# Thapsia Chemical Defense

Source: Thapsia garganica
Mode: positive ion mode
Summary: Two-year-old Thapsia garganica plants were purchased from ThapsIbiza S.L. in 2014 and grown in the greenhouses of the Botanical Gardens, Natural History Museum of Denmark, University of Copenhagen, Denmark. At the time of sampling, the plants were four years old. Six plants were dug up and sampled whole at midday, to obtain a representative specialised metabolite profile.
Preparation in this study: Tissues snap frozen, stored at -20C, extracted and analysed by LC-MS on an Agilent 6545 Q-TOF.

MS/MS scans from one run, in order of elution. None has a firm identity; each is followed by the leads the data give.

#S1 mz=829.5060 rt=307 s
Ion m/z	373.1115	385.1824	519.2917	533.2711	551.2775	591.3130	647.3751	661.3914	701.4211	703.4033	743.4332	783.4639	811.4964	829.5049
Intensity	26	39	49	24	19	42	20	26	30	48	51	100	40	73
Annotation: Mass differences fit H2O to 811.4964, C2H6O to 783.4639. No confident formula. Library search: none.

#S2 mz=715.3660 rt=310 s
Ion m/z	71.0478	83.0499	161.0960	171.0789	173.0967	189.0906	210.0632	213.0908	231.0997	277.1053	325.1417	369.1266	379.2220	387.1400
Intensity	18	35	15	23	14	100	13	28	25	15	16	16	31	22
label	C4H7O+	C5H7O+	C11H13O+	C12H11O+	C12H13O+	C12H13O2+	C12H11NaO2+•	C14H13O2+	-	-	-	-	C23H32NaO3+	-
Annotation: C37H56NaO12+; most likely C37H56O12 as [M+Na]+. No structure assigned. A better scan would help confirm this. Confidence 0.91.

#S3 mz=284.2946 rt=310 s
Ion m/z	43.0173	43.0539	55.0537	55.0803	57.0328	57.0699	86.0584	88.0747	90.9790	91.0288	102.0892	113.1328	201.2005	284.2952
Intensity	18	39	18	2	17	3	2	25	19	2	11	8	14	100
label	C2H3O+	C3H7+	C4H7+	-	C3H5O+	C4H9+	-	C4H10NO+	-	-	-	C8H17+	-	precursor
Annotation: C18H38NO+; most likely C18H37NO as [M+H]+. No structure assigned. Confidence 0.89.

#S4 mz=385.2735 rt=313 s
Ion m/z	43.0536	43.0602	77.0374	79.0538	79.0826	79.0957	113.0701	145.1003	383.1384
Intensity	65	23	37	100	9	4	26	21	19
label	C3H7+	-	C6H5+	C6H7+	-	-	-	C11H13+	-
Annotation: Best ion formula, uncertain: C25H37O3+. Confidence 0.73.
Candidates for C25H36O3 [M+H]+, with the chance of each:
- CCCC(C)C(=O)OC1CCC2C3CCC4=CC(=O)C=CC4(C)C3CCC12C: 25%
- CC12CCC3C4CCC(O)(C#CC5CC5)CC4CCC3C1CCC2C(=O)CO: 6%
- something else: 69%

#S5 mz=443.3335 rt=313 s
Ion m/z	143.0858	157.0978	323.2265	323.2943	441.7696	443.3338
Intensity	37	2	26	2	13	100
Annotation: Best ion formula, uncertain: C23H48NaO6+. A better scan would help confirm this.

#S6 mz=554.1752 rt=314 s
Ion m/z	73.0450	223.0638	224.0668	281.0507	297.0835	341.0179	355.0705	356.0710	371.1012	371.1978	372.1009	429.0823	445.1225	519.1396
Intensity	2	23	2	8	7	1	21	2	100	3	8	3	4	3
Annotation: Likely siloxane background ion. Confidence 0.95.

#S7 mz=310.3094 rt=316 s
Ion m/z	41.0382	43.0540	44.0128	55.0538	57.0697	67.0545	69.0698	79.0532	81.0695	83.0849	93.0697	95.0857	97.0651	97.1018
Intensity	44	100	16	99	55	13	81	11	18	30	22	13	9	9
label	C3H5+	C3H7+	CH2NO+	C4H7+	C4H9+	C5H7+	C5H9+	C6H7+	C6H9+	C6H11+	C7H9+	C7H11+	C6H9O+	C7H13+
Annotation: Tentatively the lipid FA 20:1 amide (C20H39NO, [M+H]+). Confidence 0.54.

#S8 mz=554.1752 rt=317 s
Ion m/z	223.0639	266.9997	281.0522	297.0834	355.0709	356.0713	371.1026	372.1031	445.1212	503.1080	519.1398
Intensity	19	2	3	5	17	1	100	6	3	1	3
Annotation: Likely siloxane background ion. Confidence 0.95.

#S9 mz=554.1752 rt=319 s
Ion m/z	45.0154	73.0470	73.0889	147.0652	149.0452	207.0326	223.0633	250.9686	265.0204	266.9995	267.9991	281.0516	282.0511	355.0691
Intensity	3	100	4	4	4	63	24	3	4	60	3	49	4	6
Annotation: Likely siloxane background ion. Confidence 0.95.

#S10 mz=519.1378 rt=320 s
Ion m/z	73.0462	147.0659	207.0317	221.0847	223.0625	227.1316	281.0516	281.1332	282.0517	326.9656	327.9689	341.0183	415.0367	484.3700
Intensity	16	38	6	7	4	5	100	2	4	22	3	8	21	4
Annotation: Likely siloxane background ion. Confidence 0.95.

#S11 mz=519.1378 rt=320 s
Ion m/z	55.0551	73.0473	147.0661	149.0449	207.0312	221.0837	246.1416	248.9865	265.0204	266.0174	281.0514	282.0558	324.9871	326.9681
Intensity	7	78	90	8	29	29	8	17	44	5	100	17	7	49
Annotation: Likely siloxane background ion. Confidence 0.95.

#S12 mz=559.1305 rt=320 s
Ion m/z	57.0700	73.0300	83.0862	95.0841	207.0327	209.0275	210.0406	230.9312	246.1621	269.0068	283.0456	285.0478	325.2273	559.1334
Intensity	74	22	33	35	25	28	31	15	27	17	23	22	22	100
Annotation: By mass alone: 83.0862 C6H11+, 57.0700 C4H9+. No confident formula. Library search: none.

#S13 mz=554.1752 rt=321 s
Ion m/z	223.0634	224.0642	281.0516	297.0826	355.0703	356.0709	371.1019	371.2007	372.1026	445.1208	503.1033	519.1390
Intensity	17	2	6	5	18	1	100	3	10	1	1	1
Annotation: Likely siloxane background ion. Confidence 0.95.

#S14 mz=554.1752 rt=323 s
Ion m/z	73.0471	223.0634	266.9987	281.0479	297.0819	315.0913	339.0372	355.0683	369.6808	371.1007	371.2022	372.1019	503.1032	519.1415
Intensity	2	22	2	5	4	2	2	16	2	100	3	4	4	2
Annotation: Likely siloxane background ion. Confidence 0.95.

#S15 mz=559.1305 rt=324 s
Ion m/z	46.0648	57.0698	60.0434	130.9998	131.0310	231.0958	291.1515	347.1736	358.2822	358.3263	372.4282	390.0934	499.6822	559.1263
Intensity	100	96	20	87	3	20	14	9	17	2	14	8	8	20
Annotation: By mass alone: 60.0434 C2H6NO+, 57.0698 C4H9+, 46.0648 C2H8N+. No confident formula. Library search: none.

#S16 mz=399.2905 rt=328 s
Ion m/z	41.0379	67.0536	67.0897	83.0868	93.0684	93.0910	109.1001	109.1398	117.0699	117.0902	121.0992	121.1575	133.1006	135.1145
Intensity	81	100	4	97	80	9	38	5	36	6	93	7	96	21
label	C3H5+	C5H7+	-	-	C7H9+	-	C8H13+	-	C9H9+	C6H13O2+	-	-	C10H13+	-
Annotation: Best ion formula, uncertain: C26H39O3+. A better scan would help confirm this. Confidence 0.68.

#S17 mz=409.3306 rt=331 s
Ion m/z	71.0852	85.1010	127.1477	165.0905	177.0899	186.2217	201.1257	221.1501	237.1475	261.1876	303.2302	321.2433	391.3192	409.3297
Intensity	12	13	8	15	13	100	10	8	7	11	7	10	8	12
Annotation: By mass alone: 127.1477 C9H19+, 85.1010 C6H13+, 71.0852 C5H11+. No confident formula. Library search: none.

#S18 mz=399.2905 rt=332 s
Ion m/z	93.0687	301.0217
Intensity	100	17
label	C7H9+	-
Annotation: Best ion formula, uncertain: C26H39O3+. A better scan would help confirm this. Confidence 0.66.

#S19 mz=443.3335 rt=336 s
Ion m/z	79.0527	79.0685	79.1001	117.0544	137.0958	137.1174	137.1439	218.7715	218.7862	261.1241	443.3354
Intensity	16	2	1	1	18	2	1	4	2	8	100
label	-	-	-	C5H9O3+	C9H13O+	-	-	-	-	-	precursor
Annotation: Best ion formula, uncertain: C23H48NaO6+. A better scan would help confirm this. Confidence 0.77.
Candidates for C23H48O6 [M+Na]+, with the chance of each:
- 2-[2-[2-[2-(2-tridecoxyethoxy)ethoxy]ethoxy]ethoxy]ethanol, CCCCCCCCCCCCCOCCOCCOCCOCCOCCO: 18%
- CC(C)CCCCCCCCCCOCCOCCOCCOCCOCCO: 3%
- something else: 79%

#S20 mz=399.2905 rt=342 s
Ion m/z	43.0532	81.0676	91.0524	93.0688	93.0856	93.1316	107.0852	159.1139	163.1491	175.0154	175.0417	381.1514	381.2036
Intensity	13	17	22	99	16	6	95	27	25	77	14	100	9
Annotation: By mass alone: 107.0852 C8H11+, 43.0532 C3H7+. No confident formula. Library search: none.

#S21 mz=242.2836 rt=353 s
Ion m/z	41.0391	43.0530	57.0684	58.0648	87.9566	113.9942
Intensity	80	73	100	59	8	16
label	C3H5+	C3H7+	-	C3H8N+	-	-
Annotation: Ion formula C16H36N+; adduct and structure open. Class: Organonitrogen compounds. Confidence 1.00.

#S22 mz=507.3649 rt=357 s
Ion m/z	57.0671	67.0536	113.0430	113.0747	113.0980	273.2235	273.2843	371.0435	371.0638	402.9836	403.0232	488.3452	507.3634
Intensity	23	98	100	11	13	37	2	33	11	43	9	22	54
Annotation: Best ion formula, uncertain: C28H52NaO6+. A better scan would help confirm this.

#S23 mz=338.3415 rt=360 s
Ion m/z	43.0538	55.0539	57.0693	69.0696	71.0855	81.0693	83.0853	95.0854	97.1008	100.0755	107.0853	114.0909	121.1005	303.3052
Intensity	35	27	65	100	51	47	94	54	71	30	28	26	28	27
label	C3H7+	C4H7+	C4H9+	C5H9+	C5H11+	C6H9+	C6H11+	C7H11+	C7H13+	C5H10NO+	C8H11+	C6H12NO+	C9H13+	C22H39+ loss of H2O + NH3
Annotation: C22H44NO+; most likely C22H43NO as [M+H]+. No structure assigned. Class: Fatty Acyls. Confidence 0.92.

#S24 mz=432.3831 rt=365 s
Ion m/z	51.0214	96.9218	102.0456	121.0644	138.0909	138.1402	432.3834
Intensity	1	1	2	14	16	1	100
label	-	-	C8H6+•	C8H9O+	C8H12NO+	-	precursor
Annotation: Best ion formula, uncertain: C28H50NO2+. Confidence 0.87.

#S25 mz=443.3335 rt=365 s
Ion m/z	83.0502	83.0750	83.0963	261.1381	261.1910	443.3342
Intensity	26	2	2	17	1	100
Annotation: Best ion formula, uncertain: C23H48NaO6+. A better scan would help confirm this.

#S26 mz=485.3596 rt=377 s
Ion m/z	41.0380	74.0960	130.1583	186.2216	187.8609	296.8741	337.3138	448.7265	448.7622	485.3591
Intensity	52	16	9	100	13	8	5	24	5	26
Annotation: Best ion formula, uncertain: C29H50NaO4+. Another ion of the same compound would help confirm this. Much of the strong signal is not assigned to this ion.

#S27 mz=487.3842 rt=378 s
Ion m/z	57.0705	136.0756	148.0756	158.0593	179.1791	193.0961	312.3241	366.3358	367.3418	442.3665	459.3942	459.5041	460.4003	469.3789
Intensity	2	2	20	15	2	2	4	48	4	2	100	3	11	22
label	-	-	C9H10NO+	C10H8NO+	-	-	-	C23H44NO2+	-	-	C29H51N2O2+ loss of CO	-	-	C30H49N2O2+ loss of H2O
Annotation: C30H51N2O3+; most likely C30H50N2O3 as [M+H]+. No structure assigned. Confidence 0.86.
Candidates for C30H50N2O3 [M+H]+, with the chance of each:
- CCCCCCCCCCCCCCCCCCCC(=O)NCCc1c[nH]c2ccc(O)c(O)c12 (in silico): 7%
- CCCCCCCCCCCCCCCCCCCC(=O)NCCc1c[nH]c2cc(O)c(O)cc12 (in silico): 4%
- something else: 89%

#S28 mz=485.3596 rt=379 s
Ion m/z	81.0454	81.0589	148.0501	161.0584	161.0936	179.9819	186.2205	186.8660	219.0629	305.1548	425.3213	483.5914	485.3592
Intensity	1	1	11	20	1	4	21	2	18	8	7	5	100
label	-	-	-	C10H9O2+	C9H14NaO+	-	-	-	C10H12NaO4+	-	-	-	precursor
Annotation: C29H50NaO4+; most likely C29H50O4 as [M+Na]+. No structure assigned. Another ion of the same compound would help confirm this. Confidence 0.75.

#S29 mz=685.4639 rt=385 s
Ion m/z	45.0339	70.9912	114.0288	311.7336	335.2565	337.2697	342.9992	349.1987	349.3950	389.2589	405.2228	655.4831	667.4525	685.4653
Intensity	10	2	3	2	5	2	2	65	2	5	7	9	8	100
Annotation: Mass differences fit H2O to 667.4525. By mass alone: 45.0339 C2H5O+. No confident formula. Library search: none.
